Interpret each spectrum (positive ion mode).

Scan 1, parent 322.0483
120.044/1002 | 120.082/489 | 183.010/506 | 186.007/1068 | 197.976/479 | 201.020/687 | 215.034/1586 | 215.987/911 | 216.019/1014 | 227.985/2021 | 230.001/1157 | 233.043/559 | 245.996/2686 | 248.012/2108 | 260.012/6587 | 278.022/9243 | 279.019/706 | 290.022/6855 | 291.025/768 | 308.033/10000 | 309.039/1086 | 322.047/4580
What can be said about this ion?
Mass differences fit CH4O to 290.022. Candidate ion formulas, none certain: C13H12N3O5S+ (score 0.59, explains 97%). Top candidate: [M+H]+ of C13H11N3O5S. Assuming C13H12N3O5S+: fragments: 308.033 C12H10N3O5S+, 290.022 C12H8N3O4S+, 278.022 C11H8N3O4S+, 260.012 C11H6N3O3S+, 248.012 C10H6N3O3S+, 233.043 C12H9O5+, 215.034 C12H7O4+, 120.044 C7H6NO+. Observed at 237 s.

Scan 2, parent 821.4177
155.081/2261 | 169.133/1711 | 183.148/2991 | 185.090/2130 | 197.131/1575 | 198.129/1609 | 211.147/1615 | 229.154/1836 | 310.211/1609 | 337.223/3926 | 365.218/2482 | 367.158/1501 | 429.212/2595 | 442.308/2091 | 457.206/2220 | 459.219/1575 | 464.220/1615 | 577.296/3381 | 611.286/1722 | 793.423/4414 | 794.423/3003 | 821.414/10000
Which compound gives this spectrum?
Ion C41H57N8O10+, likely [M+H]+ of C41H56N8O10; structure open. (p = 0.76). Observed at 272 s.
Fragment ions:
  155.081 C7H11N2O2+
  169.133 C9H17N2O+
  793.423 C40H57N8O9+
  821.414 C41H57N8O10+ precursor

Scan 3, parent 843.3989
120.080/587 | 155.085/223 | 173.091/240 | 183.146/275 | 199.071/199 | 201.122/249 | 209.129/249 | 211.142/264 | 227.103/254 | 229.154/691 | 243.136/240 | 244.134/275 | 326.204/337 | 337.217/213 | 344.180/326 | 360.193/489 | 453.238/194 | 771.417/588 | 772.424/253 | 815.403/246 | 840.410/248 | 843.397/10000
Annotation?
Ion C41H56N8NaO10+, likely [M+Na]+ of C41H56N8O10; structure open. This ion alone may not settle the call. (p = 0.74). Observed at 272 s.
Fragment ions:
  183.146 C8H20N2NaO+
  815.403 C40H56N8NaO9+
  843.397 C41H56N8NaO10+ precursor

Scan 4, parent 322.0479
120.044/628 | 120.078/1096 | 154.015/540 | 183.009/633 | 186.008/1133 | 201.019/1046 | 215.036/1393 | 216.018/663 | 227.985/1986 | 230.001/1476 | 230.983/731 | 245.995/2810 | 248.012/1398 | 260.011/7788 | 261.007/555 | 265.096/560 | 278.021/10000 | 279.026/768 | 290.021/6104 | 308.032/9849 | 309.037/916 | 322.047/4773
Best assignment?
Mass differences fit CH4O to 290.021. Candidate ion formulas, none certain: C15H13ClNO5+ (score 0.18, explains 95%). Observed at 242 s.

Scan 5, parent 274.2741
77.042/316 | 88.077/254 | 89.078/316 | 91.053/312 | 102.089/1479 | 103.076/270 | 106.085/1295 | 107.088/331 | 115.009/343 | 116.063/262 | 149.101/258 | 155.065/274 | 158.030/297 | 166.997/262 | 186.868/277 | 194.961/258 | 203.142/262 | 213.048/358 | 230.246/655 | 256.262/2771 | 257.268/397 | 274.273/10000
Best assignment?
Best ion formula, uncertain: C16H36NO2+. (p = 0.87). Observed at 315 s.
Fragment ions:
  88.077 C4H10NO+
  103.076 C5H11O2+
  106.085 C4H12NO2+
  230.246 C14H32NO+
  256.262 C16H34NO+
  274.273 C16H36NO2+ precursor
Chance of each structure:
  Palmitic acid, CCCCCCCCCCCCCCCC(=O)O as [M+NH4]+, p=0.25
  Lauryldiethanolamine, CCCCCCCCCCCCN(CCO)CCO as [M+H]+, p=0.17
  Methyl pentadecanoate, CCCCCCCCCCCCCCC(=O)OC as [M+NH4]+, p=0.03
  something else, p=0.55

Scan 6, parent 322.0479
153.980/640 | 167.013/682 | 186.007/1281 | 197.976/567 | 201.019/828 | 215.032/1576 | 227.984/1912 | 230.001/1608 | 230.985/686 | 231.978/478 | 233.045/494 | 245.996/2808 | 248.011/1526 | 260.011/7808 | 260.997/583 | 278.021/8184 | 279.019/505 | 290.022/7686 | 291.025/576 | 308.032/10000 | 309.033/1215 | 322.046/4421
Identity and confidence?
Mass differences fit CH4O to 290.022. Candidate ion formulas, none certain: C13H12N3O5S+ (score 0.42, explains 93%). Observed at 262 s.

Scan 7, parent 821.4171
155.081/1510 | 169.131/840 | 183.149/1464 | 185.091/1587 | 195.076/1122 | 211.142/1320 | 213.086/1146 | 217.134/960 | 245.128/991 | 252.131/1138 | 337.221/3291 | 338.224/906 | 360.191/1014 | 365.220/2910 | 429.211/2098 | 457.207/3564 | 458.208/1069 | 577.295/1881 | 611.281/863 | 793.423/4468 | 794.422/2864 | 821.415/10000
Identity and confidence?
Ion C41H57N8O10+, likely [M+H]+ of C41H56N8O10; structure open. (p = 0.78). Observed at 275 s.
Fragment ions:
  155.081 C7H11N2O2+
  183.149 C10H19N2O+
  195.076 C9H11N2O3+
  217.134 C13H17N2O+
  252.131 C7H18N5O5+
  793.423 C40H57N8O9+
  821.415 C41H57N8O10+ precursor

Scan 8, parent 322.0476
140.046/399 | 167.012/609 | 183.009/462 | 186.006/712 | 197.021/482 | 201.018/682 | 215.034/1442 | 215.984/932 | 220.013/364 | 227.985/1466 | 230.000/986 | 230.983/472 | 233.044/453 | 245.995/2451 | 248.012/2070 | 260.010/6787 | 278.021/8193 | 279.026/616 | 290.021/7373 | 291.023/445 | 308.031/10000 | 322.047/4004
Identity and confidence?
Mass differences fit CH4O to 290.021. Candidate ion formulas, none certain: C15H13ClNO5+ (score 0.13, explains 94%). Observed at 292 s.

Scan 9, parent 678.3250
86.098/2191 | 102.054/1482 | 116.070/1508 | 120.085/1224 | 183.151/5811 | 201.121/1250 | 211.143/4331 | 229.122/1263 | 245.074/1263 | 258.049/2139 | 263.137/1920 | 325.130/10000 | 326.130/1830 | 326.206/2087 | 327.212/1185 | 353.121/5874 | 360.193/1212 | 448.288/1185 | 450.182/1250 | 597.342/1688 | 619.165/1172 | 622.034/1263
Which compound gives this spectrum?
By mass alone: 116.070 C5H10NO2+, 102.054 C4H8NO2+, 86.098 C5H12N+. Observed at 302 s.

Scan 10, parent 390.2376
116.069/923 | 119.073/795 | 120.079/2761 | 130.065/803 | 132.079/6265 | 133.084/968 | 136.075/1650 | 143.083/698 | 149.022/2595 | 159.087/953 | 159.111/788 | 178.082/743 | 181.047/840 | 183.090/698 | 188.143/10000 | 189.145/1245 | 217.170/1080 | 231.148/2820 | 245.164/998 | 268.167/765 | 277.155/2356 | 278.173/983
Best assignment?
Best ion formula, uncertain: C21H32N3O4+. A better scan would help confirm this. (p = 0.75). Observed at 275 s.
Fragment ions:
  116.069 C5H10NO2+
  120.079 C8H10N+
  130.065 C9H8N+
  132.079 C9H10N+
  136.075 C8H10NO+
  143.083 C6H11N2O2+
  159.111 C7H15N2O2+
  178.082 C5H12N3O4+
  188.143 C13H18N+
  217.170 C14H21N2+
  231.148 C14H19N2O+
  245.164 C15H21N2O+
  277.155 C15H21N2O3+
  278.173 C16H24NO3+

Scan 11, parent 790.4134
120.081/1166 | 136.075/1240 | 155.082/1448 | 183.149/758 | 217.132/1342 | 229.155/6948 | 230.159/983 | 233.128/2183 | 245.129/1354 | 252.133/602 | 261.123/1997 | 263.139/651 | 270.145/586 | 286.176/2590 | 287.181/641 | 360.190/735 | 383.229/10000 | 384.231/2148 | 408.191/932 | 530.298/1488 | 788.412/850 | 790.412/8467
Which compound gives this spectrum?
[M+H]+ of C41H55N7O9; probably CCC(C)C(NC(=O)C1CCCN1C(=O)CNC(=O)C1CCCN1C(=O)C(Cc1ccccc1)NC(=O)C1CCCN1C(=O)C(N)Cc1ccc(O)cc1)C(=O)O or a near isomer. (p = 0.71). Observed at 241 s.
Fragment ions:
  120.081 C8H10N+
  136.075 C8H10NO+
  155.082 C7H11N2O2+
  183.149 C10H19N2O+
  229.155 C11H21N2O3+
  233.128 C13H17N2O2+
  245.129 C14H17N2O2+
  261.123 C14H17N2O3+
  263.139 C14H19N2O3+
  790.412 C41H56N7O9+ precursor
Chance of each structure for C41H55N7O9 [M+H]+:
  CCC(C)C(NC(=O)C1CCCN1C(=O)CNC(=O)C1CCCN1C(=O)C(Cc1ccccc1)NC(=O)C1CCCN1C(=O)C(N)Cc1ccc(O)cc1)C(=O)O, p=0.71
  something else, p=0.29

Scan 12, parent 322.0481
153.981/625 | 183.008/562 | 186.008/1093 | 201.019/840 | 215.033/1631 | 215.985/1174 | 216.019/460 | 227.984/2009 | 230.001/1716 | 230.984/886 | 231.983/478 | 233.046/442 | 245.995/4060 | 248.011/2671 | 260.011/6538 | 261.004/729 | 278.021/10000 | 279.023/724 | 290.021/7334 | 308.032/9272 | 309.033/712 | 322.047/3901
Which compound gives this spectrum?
Mass differences fit CH4O to 290.021. Candidate ion formulas, none certain: C13H12N3O5S+ (score 0.44, explains 91%). Observed at 324 s.

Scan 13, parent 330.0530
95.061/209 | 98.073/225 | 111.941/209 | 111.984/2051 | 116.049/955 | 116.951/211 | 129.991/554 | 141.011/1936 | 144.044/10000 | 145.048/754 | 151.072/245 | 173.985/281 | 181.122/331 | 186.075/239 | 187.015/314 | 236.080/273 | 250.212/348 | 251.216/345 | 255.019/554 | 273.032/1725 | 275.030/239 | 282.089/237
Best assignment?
[M+H]+ of C15H11N3O4S, probably Indolokine A3, O=C(O)CNC(=O)c1csc(C(=O)c2c[nH]c3ccccc23)n1. (p = 0.76). Observed at 276 s.
Fragment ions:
  111.984 C4H2NOS+
  116.049 C8H6N+ from *c1c[nH]c2ccccc12
  141.011 C5H5N2OS+
  144.044 C9H6NO+ from *C(=O)c1c[nH]c2ccccc12
  273.032 C13H9N2O3S+
Chance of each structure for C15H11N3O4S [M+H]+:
  Indolokine A3, O=C(O)CNC(=O)c1csc(C(=O)c2c[nH]c3ccccc23)n1, p=0.76
  something else, p=0.24

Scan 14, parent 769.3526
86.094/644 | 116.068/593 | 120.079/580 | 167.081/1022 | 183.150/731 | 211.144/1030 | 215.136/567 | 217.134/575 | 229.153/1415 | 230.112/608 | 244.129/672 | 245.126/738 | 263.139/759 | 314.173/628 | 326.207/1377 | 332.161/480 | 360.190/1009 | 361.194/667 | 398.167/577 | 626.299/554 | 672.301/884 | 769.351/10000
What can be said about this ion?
Ion C39H50N6NaO9+, likely [M+Na]+ of C39H50N6O9; structure open. This ion alone may not settle the call. (p = 0.88). Observed at 262 s.
Fragment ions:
  183.150 C10H19N2O+
  215.136 C8H20N2NaO3+
  217.134 C13H17N2O+
  769.351 C39H50N6NaO9+ precursor

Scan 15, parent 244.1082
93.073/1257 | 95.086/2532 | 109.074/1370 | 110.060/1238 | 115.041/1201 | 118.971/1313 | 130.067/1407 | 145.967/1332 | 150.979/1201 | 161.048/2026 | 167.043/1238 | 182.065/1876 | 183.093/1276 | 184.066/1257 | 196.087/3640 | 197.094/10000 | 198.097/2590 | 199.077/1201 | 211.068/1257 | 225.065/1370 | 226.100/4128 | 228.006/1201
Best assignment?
Best ion formula, uncertain: C13H14N3O2+. Observed at 311 s.

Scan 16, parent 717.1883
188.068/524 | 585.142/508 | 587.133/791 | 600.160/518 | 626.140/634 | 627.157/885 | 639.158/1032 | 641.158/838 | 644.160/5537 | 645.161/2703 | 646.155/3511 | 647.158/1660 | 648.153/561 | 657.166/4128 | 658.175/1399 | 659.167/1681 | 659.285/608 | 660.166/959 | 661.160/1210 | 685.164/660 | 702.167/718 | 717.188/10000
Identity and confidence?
Mass differences fit CH4O to 685.164, C2H4O2 to 657.166. Observed at 331 s.

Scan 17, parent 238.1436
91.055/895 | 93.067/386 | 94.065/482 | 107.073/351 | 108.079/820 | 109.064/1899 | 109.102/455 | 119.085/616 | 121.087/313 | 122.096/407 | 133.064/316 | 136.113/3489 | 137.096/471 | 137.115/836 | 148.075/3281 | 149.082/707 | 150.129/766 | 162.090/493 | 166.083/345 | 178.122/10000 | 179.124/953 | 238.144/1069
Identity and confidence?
Ion C13H20NO3+, likely [M+H]+ of C13H19NO3; structure open. (p = 0.83). Observed at 310 s.
Fragment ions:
  91.055 C7H7+
  94.065 C6H8N+
  109.064 C7H9O+
  109.102 C8H13+
  119.085 C9H11+
  122.096 C8H12N+
  136.113 C9H14N+
  137.096 C9H13O+
  148.075 C9H10NO+
  150.129 C10H16N+
  162.090 C10H12NO+
  178.122 C11H16NO+
  238.144 C13H20NO3+ precursor

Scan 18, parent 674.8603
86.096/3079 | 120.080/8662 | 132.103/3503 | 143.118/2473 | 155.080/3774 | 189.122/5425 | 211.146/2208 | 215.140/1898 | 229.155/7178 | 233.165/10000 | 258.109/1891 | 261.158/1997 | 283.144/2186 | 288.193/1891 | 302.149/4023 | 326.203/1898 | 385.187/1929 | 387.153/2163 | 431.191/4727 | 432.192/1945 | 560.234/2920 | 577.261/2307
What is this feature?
By mass alone: 86.096 C5H12N+. Observed at 265 s.

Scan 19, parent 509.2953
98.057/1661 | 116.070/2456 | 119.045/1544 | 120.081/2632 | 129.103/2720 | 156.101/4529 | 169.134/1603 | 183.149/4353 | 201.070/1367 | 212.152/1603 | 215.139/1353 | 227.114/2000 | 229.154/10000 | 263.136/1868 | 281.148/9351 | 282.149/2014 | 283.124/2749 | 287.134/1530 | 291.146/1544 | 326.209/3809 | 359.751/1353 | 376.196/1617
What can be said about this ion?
Ion C25H41N4O7+, likely [M+H]+ of C25H40N4O7; structure open. A better scan would help confirm this. (p = 0.79). Observed at 281 s.
Fragment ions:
  116.070 C5H10NO2+
  119.045 C3H7N2O3+
  120.081 C8H10N+
  129.103 C6H13N2O+
  169.134 C9H17N2O+
  183.149 C10H19N2O+
  215.139 C10H19N2O3+
  229.154 C11H21N2O3+
  263.136 C9H19N4O5+
  283.124 C8H19N4O7+
  287.134 C11H19N4O5+

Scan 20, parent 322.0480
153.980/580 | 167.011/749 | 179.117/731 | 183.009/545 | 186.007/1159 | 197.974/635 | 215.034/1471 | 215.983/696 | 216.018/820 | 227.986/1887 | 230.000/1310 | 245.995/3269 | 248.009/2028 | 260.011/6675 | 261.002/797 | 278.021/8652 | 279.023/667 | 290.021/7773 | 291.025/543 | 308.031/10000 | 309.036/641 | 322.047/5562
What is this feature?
Mass differences fit CH4O to 290.021. Candidate ion formulas, none certain: C15H13ClNO5+ (score 0.10, explains 88%). Observed at 260 s.

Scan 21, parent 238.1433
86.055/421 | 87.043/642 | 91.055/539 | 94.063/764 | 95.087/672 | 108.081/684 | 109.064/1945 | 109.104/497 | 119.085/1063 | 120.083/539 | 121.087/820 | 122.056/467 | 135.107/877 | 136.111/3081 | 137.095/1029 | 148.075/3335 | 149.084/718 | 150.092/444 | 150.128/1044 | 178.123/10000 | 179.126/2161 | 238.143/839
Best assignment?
Ion C13H20NO3+, likely [M+H]+ of C13H19NO3; structure open. (p = 0.81). Observed at 305 s.
Fragment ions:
  87.043 C4H7O2+
  91.055 C7H7+
  94.063 C6H8N+
  95.087 C7H11+
  108.081 C7H10N+
  109.064 C7H9O+
  119.085 C9H11+
  121.087 C5H13O3+
  136.111 C9H14N+
  137.095 C9H13O+
  148.075 C9H10NO+
  150.092 C9H12NO+
  150.128 C10H16N+
  178.123 C11H16NO+
  238.143 C13H20NO3+ precursor

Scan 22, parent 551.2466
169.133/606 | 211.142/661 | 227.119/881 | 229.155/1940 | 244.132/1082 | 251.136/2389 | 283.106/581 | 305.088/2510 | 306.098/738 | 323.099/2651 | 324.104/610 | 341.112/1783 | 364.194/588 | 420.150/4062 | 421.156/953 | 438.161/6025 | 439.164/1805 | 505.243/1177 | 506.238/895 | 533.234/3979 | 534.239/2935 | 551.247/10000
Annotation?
Ion C27H36N4NaO7+, likely [M+Na]+ of C27H36N4O7; structure open. (p = 0.79). Observed at 271 s.
Fragment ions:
  227.119 C14H15N2O+
  420.150 C21H23N3NaO5+
  505.243 C26H34N4NaO5+
  533.234 C27H34N4NaO6+
  551.247 C27H36N4NaO7+ precursor

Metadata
Source given for the study: environmental samples
Acquired on: maXis
Preparation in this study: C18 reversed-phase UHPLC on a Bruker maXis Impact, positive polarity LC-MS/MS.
Setting: cave
Material: bacterial isolate
Data set: Cave Bacteria Metabolic Profiling
